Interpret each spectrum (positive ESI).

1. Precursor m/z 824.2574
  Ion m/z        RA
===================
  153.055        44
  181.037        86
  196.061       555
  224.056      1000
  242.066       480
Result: Best ion formula, uncertain: C32H46N3O22+. This ion alone may not settle the call. Confidence 0.85. tR 122 s.
Fragment ions: 242.066: C10H12NO6+ | 224.056: C10H10NO5+ | 196.061: C9H10NO4+ | 153.055: C8H9O3+

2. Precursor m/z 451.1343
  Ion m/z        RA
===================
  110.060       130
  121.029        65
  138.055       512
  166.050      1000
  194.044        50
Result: Best ion formula, uncertain: C20H23N2O10+. Confidence 0.72. tR 126 s.
Fragment ions: 194.044: C9H8NO4+ | 166.050: C8H8NO3+ | 138.055: C7H8NO2+ | 121.029: C7H5O2+ | 110.060: C6H8NO+
Possible structures for C10H11NO5 [2M+H]+ (probability): HDMBOA, COc1ccc2c(c1)OC(O)C(=O)N2OC, p=0.30 | 4-hydroxy-2,7-dimethoxy-1,4-benzoxazin-3-one, COc1ccc2c(c1)OC(OC)C(=O)N2O, p=0.14 | not listed, p=0.56

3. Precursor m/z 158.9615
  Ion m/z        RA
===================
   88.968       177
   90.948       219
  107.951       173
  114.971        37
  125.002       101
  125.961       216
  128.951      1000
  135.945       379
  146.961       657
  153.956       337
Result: Reads as inorganic or metal-containing ion. Confidence 0.80. tR 139 s.

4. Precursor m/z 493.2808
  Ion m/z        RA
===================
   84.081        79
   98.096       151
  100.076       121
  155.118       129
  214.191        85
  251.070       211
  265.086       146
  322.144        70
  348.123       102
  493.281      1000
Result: [M+H]+ of C28H36N4O4; a weak lead is O=C1C2c3cc(ccc3OC2c2ccc(O)cc2)C2CC(O)=NCCCN1CCCCNCCCN2 or something close to it. Confidence 0.50. tR 118 s.
Fragment ions: 493.281: C28H37N4O4+ precursor | 348.123: C21H18NO4+ | 322.144: C20H20NO3+ | 265.086: C17H13O3+ | 251.070: C16H11O3+ | 214.191: C11H24N3O+ | 155.118: C8H15N2O+ | 100.076: C5H10NO+ | 98.096: C6H12N+ | 84.081: C5H10N+
Possible structures for C28H36N4O4 [M+H]+ (probability): O=C1C2c3cc(ccc3OC2c2ccc(O)cc2)C2CC(O)=NCCCN1CCCCNCCCN2, p=0.28 | O=C1CC2NCCCNCCCCN(CCCN1)C(=O)C=Cc1ccc(O)c(c1)Oc1ccc2cc1, p=0.17 | O=C1CC2NCCCCNCCCN(CCCN1)C(=O)C1c3cc2ccc3OC1c1ccc(O)cc1, p=0.05 | O=C1CC2NCCCNCCCCN(CCCN1)C(=O)C1c3c(cccc32)OC1c1ccc(O)cc1, p=0.04 | not listed, p=0.46

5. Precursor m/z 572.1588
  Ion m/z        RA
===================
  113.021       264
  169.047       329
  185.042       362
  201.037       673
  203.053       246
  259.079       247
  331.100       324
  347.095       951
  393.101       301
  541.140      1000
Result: Best ion formula, uncertain: C22H31NNaO15+. Confidence 0.64. tR 128 s.
Fragment ions: 541.140: C21H28NNaO14+• | 393.101: C13H22NaO12+ | 347.095: C12H20NaO10+ | 331.100: C12H20NaO9+ | 259.079: C9H16NaO7+ | 203.053: C6H12NaO6+ | 201.037: C6H10NaO6+ | 185.042: C6H10NaO5+ | 169.047: C6H10NaO4+ | 113.021: C3H6NaO3+

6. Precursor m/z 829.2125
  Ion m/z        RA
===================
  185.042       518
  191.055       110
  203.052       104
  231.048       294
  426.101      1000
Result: Best ion formula, uncertain: C32H42N2NaO22+. Class: Organooxygen compounds. Confidence 0.54. tR 122 s.
Fragment ions: 231.048: C7H12NaO7+ | 203.052: C6H12NaO6+ | 191.055: C7H11O6+ | 185.042: C6H10NaO5+

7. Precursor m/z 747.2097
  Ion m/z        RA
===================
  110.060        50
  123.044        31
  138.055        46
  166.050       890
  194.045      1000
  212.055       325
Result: Best ion formula, uncertain: C30H39N2O20+. Class: Organooxygen compounds. Confidence 0.88. tR 120 s.
Fragment ions: 212.055: C9H10NO5+ | 194.045: C9H8NO4+ | 166.050: C8H8NO3+ | 138.055: C7H8NO2+ | 110.060: C6H8NO+
Possible structures for C15H19NO10 [2M+H]+ (probability): DIMBOA + O-Hex, COc1ccc2c(c1)OC(OC1OC(CO)C(O)C(O)C1O)C(=O)N2O, p=0.30 | not listed, p=0.70

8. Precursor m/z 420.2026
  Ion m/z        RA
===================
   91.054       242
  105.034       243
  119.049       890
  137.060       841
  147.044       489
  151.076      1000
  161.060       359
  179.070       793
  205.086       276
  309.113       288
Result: Best ion formula, uncertain: C22H30NO7+. Confidence 0.81. tR 127 s.
Fragment ions: 309.113: C19H17O4+ | 205.086: C12H13O3+ | 179.070: C10H11O3+ | 161.060: C10H9O2+ | 151.076: C9H11O2+ | 147.044: C9H7O2+ | 137.060: C8H9O2+ | 119.049: C8H7O+ | 105.034: C7H5O+ | 91.054: C7H7+

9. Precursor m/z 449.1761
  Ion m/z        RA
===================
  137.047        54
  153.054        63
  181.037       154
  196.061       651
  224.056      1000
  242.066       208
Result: C18H29N2O11+; most likely C18H25NO11 as [M+NH4]+. No structure assigned. Confidence 0.76. tR 122 s.
Fragment ions: 242.066: C10H12NO6+ | 224.056: C10H10NO5+ | 196.061: C9H10NO4+ | 181.037: C8H7NO4+• | 153.054: C8H9O3+

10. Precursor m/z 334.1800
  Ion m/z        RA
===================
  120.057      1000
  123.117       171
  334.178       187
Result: C16H29ClNO4+; most likely C16H28ClNO4 as [M+H]+. No structure assigned. Confidence 0.77. tR 134 s.
Fragment ions: 334.178: C16H29ClNO4+ precursor | 123.117: C9H15+ | 120.057: C5H11ClN+
Possible structures for C16H28ClNO4 [M+H]+ (probability): CC1(C)CC(OC(=O)CCCC(=O)O)CC(C)(C)N1CCCl (in silico), p=0.14 | not listed, p=0.86

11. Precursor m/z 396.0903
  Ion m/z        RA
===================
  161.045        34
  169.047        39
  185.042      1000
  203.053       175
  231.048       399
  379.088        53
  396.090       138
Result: Likely DIMBOA + O-Hex, COc1ccc2c(c1)OC(OC1OC(CO)C(O)C(O)C1O)C(=O)N2O or a close isomer (C15H19NO10, [M+Na]+). Confidence 0.86. tR 120 s.
Fragment ions: 396.090: C15H19NNaO10+ precursor | 231.048: C7H12NaO7+ | 203.053: C6H12NaO6+ | 185.042: C6H10NaO5+
Possible structures for C15H19NO10 [M+Na]+ (probability): DIMBOA + O-Hex, COc1ccc2c(c1)OC(OC1OC(CO)C(O)C(O)C1O)C(=O)N2O, p=0.86 | not listed, p=0.14

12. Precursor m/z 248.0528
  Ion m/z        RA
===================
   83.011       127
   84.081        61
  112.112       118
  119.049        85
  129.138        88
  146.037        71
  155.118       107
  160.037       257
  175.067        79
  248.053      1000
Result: Tentatively HDMBOA, COc1ccc2c(c1)OC(O)C(=O)N2OC (C10H11NO5, [M+Na]+). This ion alone may not settle the call. Confidence 0.61. tR 125 s.
Fragment ions: 248.053: C10H11NNaO5+ precursor | 160.037: C7H7NNaO2+ | 146.037: C9H6O2+• | 119.049: C8H7O+ | 83.011: C2H4NaO2+

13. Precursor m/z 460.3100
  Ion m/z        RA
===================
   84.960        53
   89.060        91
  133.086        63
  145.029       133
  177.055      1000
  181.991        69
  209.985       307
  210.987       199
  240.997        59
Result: C20H46NO10+; most likely C20H42O10 as [M+NH4]+. No structure assigned. Class: Organooxygen compounds. A better scan would help confirm this. Confidence 0.77. tR 127 s.
Fragment ions: 177.055: C10H9O3+ | 145.029: C9H5O2+ | 133.086: C6H13O3+ | 89.060: C4H9O2+
Possible structures for C20H42O10 [M+NH4]+ (probability): PEG-10EO, CCOCCOCCOCCOCCOCCOCCOCCOCCOCCO, p=0.39 | not listed, p=0.61

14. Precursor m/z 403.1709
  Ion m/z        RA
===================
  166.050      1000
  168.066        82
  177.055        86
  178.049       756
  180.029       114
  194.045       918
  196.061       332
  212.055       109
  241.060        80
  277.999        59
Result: Formula candidates: C17H27N2O9+ 0.72. If C17H27N2O9+: peaks explained: 212.055 C9H10NO5+, 196.061 C9H10NO4+, 194.045 C9H8NO4+, 180.029 C8H6NO4+, 178.049 C9H8NO3+, 177.055 C10H9O3+, 168.066 C8H10NO3+, 166.050 C8H8NO3+. tR 119 s.

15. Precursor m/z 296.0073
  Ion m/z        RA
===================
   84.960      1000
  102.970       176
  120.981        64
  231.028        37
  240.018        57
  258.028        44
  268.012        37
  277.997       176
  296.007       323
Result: Reads as inorganic or metal-containing ion. A better scan would help confirm this. Confidence 0.78. tR 128 s.

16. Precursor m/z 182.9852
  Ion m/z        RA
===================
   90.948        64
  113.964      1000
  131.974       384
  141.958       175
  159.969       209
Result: Reads as inorganic or metal-containing ion. Confidence 0.80. tR 137 s.

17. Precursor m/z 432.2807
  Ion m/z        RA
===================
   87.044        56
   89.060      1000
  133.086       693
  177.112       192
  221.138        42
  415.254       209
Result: [M+NH4]+ of C18H38O10, probably Nonaethylene glycol, OCCOCCOCCOCCOCCOCCOCCOCCOCCO. Class: Organooxygen compounds. Confidence 0.88. tR 126 s.
Fragment ions: 415.254: C18H39O10+ | 221.138: C10H21O5+ | 177.112: C8H17O4+ | 133.086: C6H13O3+ | 89.060: C4H9O2+ | 87.044: C4H7O2+
Possible structures for C18H38O10 [M+NH4]+ (probability): Nonaethylene glycol, OCCOCCOCCOCCOCCOCCOCCOCCOCCO, p=0.88 | not listed, p=0.12

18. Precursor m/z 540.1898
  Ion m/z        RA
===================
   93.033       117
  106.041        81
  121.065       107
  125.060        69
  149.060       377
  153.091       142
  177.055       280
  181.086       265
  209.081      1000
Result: Small ions: 125.060 C7H9O2+, 121.065 C8H9O+, 93.033 C6H5O+. Formula candidates: C19H35NNaO15+ 0.45; C25H34NO10S+ 0.26; C21H34NO15+ 0.22. tR 140 s.

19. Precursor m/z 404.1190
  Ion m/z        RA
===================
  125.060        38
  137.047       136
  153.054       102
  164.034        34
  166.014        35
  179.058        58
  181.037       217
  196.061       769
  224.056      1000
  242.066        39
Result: [M+H]+ of C16H21NO11; a weak lead is COc1ccc2c(c1OC)OC(OC1OC(CO)C(O)C(O)C1O)C(=O)N2O or something close to it. Class: Organooxygen compounds. Confidence 0.58. tR 120 s.
Fragment ions: 224.056: C10H10NO5+ | 196.061: C9H10NO4+ | 181.037: C8H7NO4+• | 153.054: C8H9O3+ | 137.047: C7H7NO2+•
Possible structures for C16H21NO11 [M+H]+ (probability): COc1ccc2c(c1OC)OC(OC1OC(CO)C(O)C(O)C1O)C(=O)N2O, p=0.58 | COc1cc2c(cc1OC)N(O)C(=O)C(OC1OC(CO)C(O)C(O)C1O)O2 (in silico), p=0.03 | not listed, p=0.39

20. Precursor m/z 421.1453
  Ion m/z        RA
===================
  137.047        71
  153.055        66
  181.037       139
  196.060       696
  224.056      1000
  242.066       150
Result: Likely COc1ccc2c(c1OC)OC(OC1OC(CO)C(O)C(O)C1O)C(=O)N2O or a close isomer (C16H21NO11, [M+NH4]+). Class: Organooxygen compounds. Confidence 0.72. tR 121 s.
Fragment ions: 242.066: C10H12NO6+ | 224.056: C10H10NO5+ | 196.060: C9H10NO4+ | 181.037: C8H7NO4+• | 153.055: C8H9O3+
Possible structures for C16H21NO11 [M+NH4]+ (probability): COc1ccc2c(c1OC)OC(OC1OC(CO)C(O)C(O)C1O)C(=O)N2O, p=0.72 | not listed, p=0.28

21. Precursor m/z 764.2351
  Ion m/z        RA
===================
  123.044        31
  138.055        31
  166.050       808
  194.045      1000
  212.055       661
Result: [2M+NH4]+ of C15H19NO10; a weak lead is DIMBOA + O-Hex, COc1ccc2c(c1)OC(OC1OC(CO)C(O)C(O)C1O)C(=O)N2O or something close to it. This ion alone may not settle the call. Confidence 0.54. tR 120 s.
Fragment ions: 212.055: C9H10NO5+ | 194.045: C9H8NO4+ | 166.050: C8H8NO3+

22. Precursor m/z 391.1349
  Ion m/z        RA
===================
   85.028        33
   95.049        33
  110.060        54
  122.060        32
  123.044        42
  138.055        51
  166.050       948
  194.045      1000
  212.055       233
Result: Likely DIMBOA + O-Hex, COc1ccc2c(c1)OC(OC1OC(CO)C(O)C(O)C1O)C(=O)N2O or a close isomer (C15H19NO10, [M+NH4]+). Class: Organooxygen compounds. Confidence 0.90. tR 120 s.
Fragment ions: 212.055: C9H10NO5+ | 194.045: C9H8NO4+ | 166.050: C8H8NO3+ | 138.055: C7H8NO2+ | 123.044: C7H7O2+ | 110.060: C6H8NO+
Possible structures for C15H19NO10 [M+NH4]+ (probability): DIMBOA + O-Hex, COc1ccc2c(c1)OC(OC1OC(CO)C(O)C(O)C1O)C(=O)N2O, p=0.90 | not listed, p=0.10

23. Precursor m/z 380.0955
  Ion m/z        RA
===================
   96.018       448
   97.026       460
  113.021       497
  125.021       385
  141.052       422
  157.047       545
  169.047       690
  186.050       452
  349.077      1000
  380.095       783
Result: C15H19NNaO9+; most likely C15H19NO9 as [M+Na]+. No structure assigned. Confidence 0.81. tR 128 s.
Fragment ions: 380.095: C15H19NNaO9+ precursor | 349.077: C14H16NNaO8+• | 169.047: C6H10NaO4+ | 157.047: C5H10NaO4+ | 141.052: C5H10NaO3+ | 125.021: C4H6NaO3+ | 113.021: C3H6NaO3+ | 97.026: C3H6NaO2+
Possible structures for C15H19NO9 [M+Na]+ (probability): CON1C(=O)C(OC2OC(CO)C(O)C(O)C2O)Oc2ccccc21, p=0.45 | not listed, p=0.55

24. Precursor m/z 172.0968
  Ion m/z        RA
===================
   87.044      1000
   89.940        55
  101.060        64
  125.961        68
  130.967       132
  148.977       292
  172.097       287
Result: Ion formula C8H14NO3+; adduct and structure open. A better scan would help confirm this. Confidence 0.97. tR 137 s.
Fragment ions: 172.097: C8H14NO3+ precursor | 101.060: C5H9O2+ | 87.044: C4H7O2+

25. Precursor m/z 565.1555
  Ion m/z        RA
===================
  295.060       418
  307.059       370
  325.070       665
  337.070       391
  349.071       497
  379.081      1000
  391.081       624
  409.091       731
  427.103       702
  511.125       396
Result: Ion formula C26H29O14+; adduct and structure open. Class: Flavonoids. Confidence 1.00. tR 135 s.
Fragment ions: 511.125: C26H23O11+ | 427.103: C22H19O9+ | 337.070: C19H13O6+ | 325.070: C18H13O6+ | 307.059: C18H11O5+ | 295.060: C17H11O5+

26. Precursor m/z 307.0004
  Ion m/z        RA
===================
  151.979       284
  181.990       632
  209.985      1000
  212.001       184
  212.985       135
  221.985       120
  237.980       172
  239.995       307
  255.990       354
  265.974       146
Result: Likely iron adduct ion: FeC11H11N2O5+. Confidence 0.84. tR 128 s.

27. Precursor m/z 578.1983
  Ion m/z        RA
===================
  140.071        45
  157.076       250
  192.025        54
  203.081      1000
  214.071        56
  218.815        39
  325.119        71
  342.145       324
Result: Small ions: 157.076 C10H9N2+. Formula candidates: C26H32N3O12+ 0.21; C18H38N5O12P2+ 0.11. tR 126 s.

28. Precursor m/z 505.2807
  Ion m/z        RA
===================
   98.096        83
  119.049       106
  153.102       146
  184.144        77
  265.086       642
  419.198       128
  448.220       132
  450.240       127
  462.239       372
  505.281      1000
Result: Best ion formula, uncertain: C29H37N4O4+. Confidence 0.59. tR 130 s.
Fragment ions: 505.281: C29H37N4O4+ precursor | 462.239: C27H32N3O4+ | 450.240: C26H32N3O4+ | 419.198: C25H27N2O4+ | 265.086: C17H13O3+ | 184.144: C9H18N3O+ | 153.102: C8H13N2O+ | 119.049: C8H7O+ | 98.096: C6H12N+

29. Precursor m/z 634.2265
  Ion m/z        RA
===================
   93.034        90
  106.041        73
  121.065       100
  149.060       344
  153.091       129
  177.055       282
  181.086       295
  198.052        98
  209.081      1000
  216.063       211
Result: Small ions: 121.065 C8H9O+, 93.034 C6H5O+. Formula candidates: C27H41NO14P+ 0.35; C32H37NNaO11+ 0.13. tR 138 s.

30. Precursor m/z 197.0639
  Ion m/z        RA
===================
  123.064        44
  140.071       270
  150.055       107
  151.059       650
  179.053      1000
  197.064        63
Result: Ion formula C9H10NO4+; adduct and structure open. What was isolated is the M+1 isotope of that ion. tR 125 s.

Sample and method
Organism or sample type: Zea mays, Bacillus subtilis
Instrument: Q-Exactive
Preparation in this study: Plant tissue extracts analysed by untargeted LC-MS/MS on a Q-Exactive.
Run details: material: root; time: time point T4
Project: Corn Time Laps II
MassIVE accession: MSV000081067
